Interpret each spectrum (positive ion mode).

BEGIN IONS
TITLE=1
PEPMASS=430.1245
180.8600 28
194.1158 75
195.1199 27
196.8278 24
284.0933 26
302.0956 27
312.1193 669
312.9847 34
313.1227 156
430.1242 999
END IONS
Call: Ranked ion formulas (unconfirmed): C15H25N3NaO8S+ 0.10. Retention 11 s.

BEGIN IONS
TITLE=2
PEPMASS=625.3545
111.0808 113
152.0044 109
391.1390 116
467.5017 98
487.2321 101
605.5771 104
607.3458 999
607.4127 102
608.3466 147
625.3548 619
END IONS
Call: Precursor loses H2O to 607.3458. Low-mass fragments fit 111.0808 C7H11O+. Retention 349 s.

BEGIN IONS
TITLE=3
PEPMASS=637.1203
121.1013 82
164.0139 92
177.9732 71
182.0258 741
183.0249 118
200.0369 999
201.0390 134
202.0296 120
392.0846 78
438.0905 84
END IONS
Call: Low-mass fragments fit 121.1013 C9H13+. Retention 357 s.

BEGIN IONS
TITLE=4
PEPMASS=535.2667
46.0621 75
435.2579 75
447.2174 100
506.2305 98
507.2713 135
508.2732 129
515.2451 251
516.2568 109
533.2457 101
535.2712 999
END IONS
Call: Precursor loses CO to 507.2713. Retention 497 s.

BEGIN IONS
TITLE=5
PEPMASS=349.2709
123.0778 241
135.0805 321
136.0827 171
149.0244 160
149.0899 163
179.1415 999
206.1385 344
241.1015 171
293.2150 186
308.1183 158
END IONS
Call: Low-mass fragments fit 135.0805 C9H11O+. Retention 503 s.

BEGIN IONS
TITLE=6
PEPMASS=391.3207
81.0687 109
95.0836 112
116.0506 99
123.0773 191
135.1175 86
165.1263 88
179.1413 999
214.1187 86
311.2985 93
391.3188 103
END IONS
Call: Best ion formula, uncertain: C25H43O3+. Retention 508 s.

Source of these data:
Species named by the depositors: Porites
Instrument: maXis
Study design: Metabolomics of coral and algal interface samples, with Porites coral listed as the organism. Blanks and pooled QC runs are included.
Method: maXis QTOF
Project: Coral Interface Metabolomics
